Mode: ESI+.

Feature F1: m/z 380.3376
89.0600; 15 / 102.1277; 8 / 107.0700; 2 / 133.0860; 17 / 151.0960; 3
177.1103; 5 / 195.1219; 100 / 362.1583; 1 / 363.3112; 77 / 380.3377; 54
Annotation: [M+NH4]+ of C20H42O5; probably 3,6,9,12-Tetraoxatetracosan-1-ol, CCCCCCCCCCCCOCCOCCOCCOCCO or a near isomer. Likely class: Organooxygen compounds. tR 1.8 min.
Ranked candidates for C20H42O5 [M+NH4]+: 0.79 3,6,9,12-Tetraoxatetracosan-1-ol, CCCCCCCCCCCCOCCOCCOCCOCCO; 0.04 2-[2-[2-[2-(3-methylundecoxy)ethoxy]ethoxy]ethoxy]ethanol, CCCCCCCCC(C)CCOCCOCCOCCOCCO; 0.17 none of these
Annotated peaks: 195.1219: C8H19O5+; 363.3112: C20H43O5+ (loss of NH3); 380.3377: C20H46NO5+ (precursor)

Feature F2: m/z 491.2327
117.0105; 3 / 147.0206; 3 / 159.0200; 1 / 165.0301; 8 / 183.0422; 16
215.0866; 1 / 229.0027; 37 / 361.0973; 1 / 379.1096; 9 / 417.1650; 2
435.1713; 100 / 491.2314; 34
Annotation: Best ion formula, uncertain: C23H41O7P2+. Likely class: Benzene and substituted derivatives. tR 1.8 min.
Annotated peaks: 165.0301: C5H10O4P+; 229.0027: C5H11O6P2+; 435.1713: C19H33O7P2+ (loss of C4H8); 491.2314: C23H41O7P2+ (precursor)

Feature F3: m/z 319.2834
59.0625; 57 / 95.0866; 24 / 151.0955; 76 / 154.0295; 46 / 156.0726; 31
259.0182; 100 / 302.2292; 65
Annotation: Best ion formula, uncertain: C18H39O4+. This scan alone may not settle the call. tR 1.8 min.

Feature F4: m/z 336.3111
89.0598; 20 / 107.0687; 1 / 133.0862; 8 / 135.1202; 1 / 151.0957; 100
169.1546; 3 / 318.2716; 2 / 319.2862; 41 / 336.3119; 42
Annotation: [M+NH4]+ of C18H38O4; probably Triethylene Glycol Monododecyl Ether, CCCCCCCCCCCCOCCOCCOCCO or a near isomer. Likely class: Organooxygen compounds. tR 1.9 min.
Ranked candidates for C18H38O4 [M+NH4]+: 0.80 Triethylene Glycol Monododecyl Ether, CCCCCCCCCCCCOCCOCCOCCO; 0.03 2-[2-[2-(10-methylundecoxy)ethoxy]ethoxy]ethanol, CC(C)CCCCCCCCCOCCOCCOCCO; 0.17 none of these
Annotated peaks: 151.0957: C6H15O4+; 319.2862: C18H39O4+ (loss of NH3); 336.3119: C18H42NO4+ (precursor)

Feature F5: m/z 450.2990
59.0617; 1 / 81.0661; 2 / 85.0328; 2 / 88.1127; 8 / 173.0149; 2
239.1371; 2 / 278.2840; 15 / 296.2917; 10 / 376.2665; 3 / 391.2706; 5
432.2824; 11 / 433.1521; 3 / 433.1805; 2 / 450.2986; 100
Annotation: Best ion formula, uncertain: C22H45NO6P+. This scan alone may not settle the call. tR 1.9 min.

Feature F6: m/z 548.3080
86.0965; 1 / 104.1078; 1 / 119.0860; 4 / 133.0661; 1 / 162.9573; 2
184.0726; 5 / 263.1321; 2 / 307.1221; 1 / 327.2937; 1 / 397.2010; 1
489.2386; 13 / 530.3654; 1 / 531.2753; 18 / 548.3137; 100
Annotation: Small ions: 119.0860 C9H11+. Ranked ion formulas (unconfirmed): C25H52KNO7P+ (score 0.22, explains 84%). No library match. tR 1.9 min.

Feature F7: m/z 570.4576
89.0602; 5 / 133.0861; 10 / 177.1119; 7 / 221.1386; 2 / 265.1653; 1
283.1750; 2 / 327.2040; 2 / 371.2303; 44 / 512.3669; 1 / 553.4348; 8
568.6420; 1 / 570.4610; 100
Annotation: Best ion formula, uncertain: C29H64NO9+. This scan alone may not settle the call. tR 1.9 min.

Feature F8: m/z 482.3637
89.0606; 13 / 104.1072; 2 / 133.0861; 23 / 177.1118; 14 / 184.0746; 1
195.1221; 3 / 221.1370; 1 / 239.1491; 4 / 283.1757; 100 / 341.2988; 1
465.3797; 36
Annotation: Best ion formula, uncertain: C24H53NO6P+. tR 2.0 min.

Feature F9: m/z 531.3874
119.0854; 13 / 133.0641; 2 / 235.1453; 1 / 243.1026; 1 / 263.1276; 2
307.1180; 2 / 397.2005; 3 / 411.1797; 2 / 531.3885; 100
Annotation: Ion C27H56NaO8+, likely [M+Na]+ of C27H56O8; structure open. Likely class: Organooxygen compounds. This ion alone may not settle the call. tR 2.0 min.
Annotated peaks: 119.0854: C9H11+; 133.0641: C9H9O+; 531.3885: C27H56NaO8+ (precursor)

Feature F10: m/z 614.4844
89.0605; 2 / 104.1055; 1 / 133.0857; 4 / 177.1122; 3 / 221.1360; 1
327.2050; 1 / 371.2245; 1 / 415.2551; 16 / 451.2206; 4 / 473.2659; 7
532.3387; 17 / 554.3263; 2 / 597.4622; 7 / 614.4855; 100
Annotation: Ion C31H68NO10+, likely [M+NH4]+ of C31H64O10; structure open. tR 2.1 min.

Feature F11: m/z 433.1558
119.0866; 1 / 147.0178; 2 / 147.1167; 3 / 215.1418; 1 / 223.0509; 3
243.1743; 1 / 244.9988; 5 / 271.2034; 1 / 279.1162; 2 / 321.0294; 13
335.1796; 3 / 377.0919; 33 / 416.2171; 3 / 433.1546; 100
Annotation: Mass differences fit C4H8 to 377.0919. Small ions: 147.1167 C11H15+. Formula: undetermined. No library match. tR 2.1 min.

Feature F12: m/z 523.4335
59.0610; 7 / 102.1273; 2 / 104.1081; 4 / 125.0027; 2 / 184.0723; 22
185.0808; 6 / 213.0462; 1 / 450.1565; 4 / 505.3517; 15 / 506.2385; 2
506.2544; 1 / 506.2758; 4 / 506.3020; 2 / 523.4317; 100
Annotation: Small ions: 102.1273 C6H16N+, 59.0610 C2H7N2+. Formula: undetermined. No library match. tR 2.1 min.

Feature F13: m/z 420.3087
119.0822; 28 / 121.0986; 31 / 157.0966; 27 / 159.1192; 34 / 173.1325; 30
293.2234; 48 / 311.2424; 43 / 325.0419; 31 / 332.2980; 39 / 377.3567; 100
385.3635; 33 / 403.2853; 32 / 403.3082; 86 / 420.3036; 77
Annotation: Best ion formula, uncertain: C25H42NO4+. This scan alone may not settle the call. tR 2.1 min.

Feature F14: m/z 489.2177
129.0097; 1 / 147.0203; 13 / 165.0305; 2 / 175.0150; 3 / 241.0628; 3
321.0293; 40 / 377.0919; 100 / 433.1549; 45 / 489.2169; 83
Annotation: Best ion formula, uncertain: C23H39O7P2+. This ion alone may not settle the call. tR 2.2 min.
Annotated peaks: 147.0203: C5H8O3P+; 321.0293: C11H15O7P2+; 377.0919: C15H23O7P2+; 433.1549: C19H31O7P2+ (loss of C4H8); 489.2169: C23H39O7P2+ (precursor)

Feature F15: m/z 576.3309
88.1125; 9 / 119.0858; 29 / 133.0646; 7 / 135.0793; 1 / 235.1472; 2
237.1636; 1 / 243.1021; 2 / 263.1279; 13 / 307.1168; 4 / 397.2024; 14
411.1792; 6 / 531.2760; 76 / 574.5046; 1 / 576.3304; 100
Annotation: Small ions: 119.0858 C9H11+, 88.1125 C5H14N+. Ranked ion formulas (unconfirmed): C35H46NO6+ (score 0.13, explains 95%). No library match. tR 2.2 min.

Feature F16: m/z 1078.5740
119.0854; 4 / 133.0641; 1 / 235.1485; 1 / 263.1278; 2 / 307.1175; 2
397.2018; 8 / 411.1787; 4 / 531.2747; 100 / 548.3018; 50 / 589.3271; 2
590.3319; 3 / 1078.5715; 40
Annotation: Best ion formula, uncertain: C66H80NO12+. This ion alone may not settle the call. Some main peaks are unassigned, so the spectrum may be mixed. tR 2.2 min.

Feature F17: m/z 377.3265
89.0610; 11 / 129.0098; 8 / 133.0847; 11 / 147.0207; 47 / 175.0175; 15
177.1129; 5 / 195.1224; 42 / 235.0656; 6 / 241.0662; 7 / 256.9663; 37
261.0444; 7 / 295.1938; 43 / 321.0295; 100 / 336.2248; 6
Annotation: Best ion formula, uncertain: C21H45O5+. tR 2.2 min.

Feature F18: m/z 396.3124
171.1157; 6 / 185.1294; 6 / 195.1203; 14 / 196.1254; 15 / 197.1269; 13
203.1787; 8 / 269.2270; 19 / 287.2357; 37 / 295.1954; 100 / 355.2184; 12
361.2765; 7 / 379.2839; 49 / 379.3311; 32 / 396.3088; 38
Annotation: Ion formula C23H42NO4+; adduct and structure open. tR 2.2 min.

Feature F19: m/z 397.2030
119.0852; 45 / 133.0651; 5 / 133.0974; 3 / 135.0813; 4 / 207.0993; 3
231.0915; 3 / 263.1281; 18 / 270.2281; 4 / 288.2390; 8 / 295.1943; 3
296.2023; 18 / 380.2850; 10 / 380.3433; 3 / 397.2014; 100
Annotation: Best ion formula, uncertain: C24H29O5+. This scan alone may not settle the call. tR 2.2 min.
Annotated peaks: 119.0852: C9H11+; 133.0651: C9H9O+; 135.0813: C9H11O+; 263.1281: C15H19O4+; 397.2014: C24H29O5+ (precursor)

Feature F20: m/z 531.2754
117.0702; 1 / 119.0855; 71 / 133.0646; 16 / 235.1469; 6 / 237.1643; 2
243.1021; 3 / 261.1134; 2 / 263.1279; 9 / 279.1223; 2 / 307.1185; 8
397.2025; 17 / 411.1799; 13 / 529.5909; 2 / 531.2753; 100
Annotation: Best ion formula, uncertain: C33H39O6+. This ion alone may not settle the call. tR 2.2 min.
Annotated peaks: 119.0855: C9H11+; 133.0646: C9H9O+; 235.1469: C18H19+; 243.1021: C15H15O3+; 263.1279: C15H19O4+; 307.1185: C16H19O6+; 397.2025: C24H29O5+; 411.1799: C24H27O6+; 531.2753: C33H39O6+ (precursor)

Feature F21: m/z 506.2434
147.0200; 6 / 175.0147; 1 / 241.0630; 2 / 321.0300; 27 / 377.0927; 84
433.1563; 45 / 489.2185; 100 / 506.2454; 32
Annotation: Ion C23H42NO7P2+, likely [M+NH4]+ of C23H38O7P2; structure open. tR 2.2 min.
Ranked candidates for C23H38O7P2 [M+NH4]+: 0.18 CC(C)(C)c1cc(C(C)(C)C)c(OP2OCC3(CO2)COP(=O)(O)OC3)c(C(C)(C)C)c1 (in silico); 0.82 none of these
Annotated peaks: 147.0200: C5H8O3P+; 321.0300: C11H15O7P2+; 377.0927: C15H23O7P2+; 433.1563: C19H31O7P2+ (loss of C4H11N); 489.2185: C23H39O7P2+ (loss of NH3); 506.2454: C23H42NO7P2+ (precursor)

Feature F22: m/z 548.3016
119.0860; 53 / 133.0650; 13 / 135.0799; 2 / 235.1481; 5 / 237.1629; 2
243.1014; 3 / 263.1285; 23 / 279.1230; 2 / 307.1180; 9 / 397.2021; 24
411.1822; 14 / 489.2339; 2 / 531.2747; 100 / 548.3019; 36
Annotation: Ion C33H42NO6+, likely [M+NH4]+ of C33H38O6; structure open. tR 2.2 min.
Annotated peaks: 119.0860: C9H11+; 133.0650: C9H9O+; 235.1481: C18H19+; 263.1285: C15H19O4+; 307.1180: C16H19O6+; 397.2021: C24H29O5+; 411.1822: C24H27O6+; 531.2747: C33H39O6+ (loss of NH3); 548.3019: C33H42NO6+ (precursor)

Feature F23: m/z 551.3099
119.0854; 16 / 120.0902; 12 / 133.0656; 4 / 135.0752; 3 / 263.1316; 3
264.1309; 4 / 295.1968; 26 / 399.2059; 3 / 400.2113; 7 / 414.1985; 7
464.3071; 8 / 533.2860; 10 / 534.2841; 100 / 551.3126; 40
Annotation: Mass differences fit NH3 to 534.2841. Small ions: 119.0854 C9H11+. Formula: undetermined. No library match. tR 2.2 min.

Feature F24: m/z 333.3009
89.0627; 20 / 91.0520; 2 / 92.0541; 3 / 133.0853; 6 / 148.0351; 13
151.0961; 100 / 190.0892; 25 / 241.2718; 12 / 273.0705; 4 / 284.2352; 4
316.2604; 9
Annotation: Ion C19H41O4+, likely [M+H]+ of C19H40O4; structure open. Likely class: Organooxygen compounds. This scan alone may not settle the call. tR 2.3 min.
Ranked candidates for C19H40O4 [M+H]+: 0.43 2-[2-(2-tridecoxyethoxy)ethoxy]ethanol, CCCCCCCCCCCCCOCCOCCOCCO; 0.03 2-[2-[2-(11-methyldodecoxy)ethoxy]ethoxy]ethanol, CC(C)CCCCCCCCCCOCCOCCOCCO; 0.03 2-[2-(2-tridecan-2-yloxyethoxy)ethoxy]ethanol, CCCCCCCCCCCC(C)OCCOCCOCCO; 0.51 none of these
Annotated peaks: 151.0961: C6H15O4+

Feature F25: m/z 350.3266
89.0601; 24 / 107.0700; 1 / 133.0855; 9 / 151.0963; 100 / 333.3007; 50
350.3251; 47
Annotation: Tentatively 2-[2-(2-tridecoxyethoxy)ethoxy]ethanol, CCCCCCCCCCCCCOCCOCCOCCO or a related isomer (C19H40O4, [M+NH4]+). Likely class: Organooxygen compounds. tR 2.3 min.
Ranked candidates for C19H40O4 [M+NH4]+: 0.51 2-[2-(2-tridecoxyethoxy)ethoxy]ethanol, CCCCCCCCCCCCCOCCOCCOCCO; 0.49 none of these
Annotated peaks: 151.0963: C6H15O4+; 333.3007: C19H41O4+ (loss of NH3); 350.3251: C19H44NO4+ (precursor)

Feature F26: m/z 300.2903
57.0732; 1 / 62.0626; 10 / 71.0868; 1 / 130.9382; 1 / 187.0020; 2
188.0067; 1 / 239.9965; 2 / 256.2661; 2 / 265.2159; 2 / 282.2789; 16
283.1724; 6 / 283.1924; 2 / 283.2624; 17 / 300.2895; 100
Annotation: Tentatively Palmitoylethanolamide, CCCCCCCCCCCCCCCC(=O)NCCO or a related isomer (C18H37NO2, [M+H]+). tR 2.4 min.
Ranked candidates for C18H37NO2 [M+H]+: 0.53 Palmitoylethanolamide, CCCCCCCCCCCCCCCC(=O)NCCO; 0.47 none of these
Annotated peaks: 282.2789: C18H36NO+ (loss of H2O); 283.2624: C18H35O2+ (loss of NH3); 300.2895: C18H38NO2+ (precursor)

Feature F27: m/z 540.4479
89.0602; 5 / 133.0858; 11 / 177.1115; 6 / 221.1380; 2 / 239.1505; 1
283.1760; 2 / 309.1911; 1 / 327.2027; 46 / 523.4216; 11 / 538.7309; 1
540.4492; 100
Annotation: Ion C28H62NO8+, likely [M+NH4]+ of C28H58O8; structure open. tR 2.4 min.
Ranked candidates for C28H58O8 [M+NH4]+: 0.26 CCCCCCCCCCCCCCOCCOCCOCCOCCOCCOCCOCCO; 0.06 CCCCCCCCCCCCC(C)OCCOCCOCCOCCOCCOCCOCCO (in silico); 0.68 none of these
Annotated peaks: 327.2027: C14H31O8+; 523.4216: C28H59O8+ (loss of NH3); 540.4492: C28H62NO8+ (precursor)

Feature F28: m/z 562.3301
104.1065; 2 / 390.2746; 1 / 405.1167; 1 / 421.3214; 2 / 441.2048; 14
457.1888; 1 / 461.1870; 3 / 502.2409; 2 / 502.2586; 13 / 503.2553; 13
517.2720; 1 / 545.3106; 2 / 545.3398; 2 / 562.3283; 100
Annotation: Best ion formula, uncertain: C34H40N7O+. tR 2.4 min.
Annotated peaks: 104.1065: C5H14NO+; 502.2586: C32H32N5O+ (loss of C2H8N2); 503.2553: C31H31N6O+ (loss of C3H9N); 517.2720: C32H33N6O+ (loss of C2H7N); 562.3283: C34H40N7O+ (precursor)

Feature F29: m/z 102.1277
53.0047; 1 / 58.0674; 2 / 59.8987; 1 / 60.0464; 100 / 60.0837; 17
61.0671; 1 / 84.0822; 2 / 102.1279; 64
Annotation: Best ion formula, uncertain: C6H16N+. tR 2.4 min.

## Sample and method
Species: Mus musculus
Material: sciatic nerve
Strain: C57BL/6
Treatment: high-fat diet
Time: 16 weeks of age
Dataset: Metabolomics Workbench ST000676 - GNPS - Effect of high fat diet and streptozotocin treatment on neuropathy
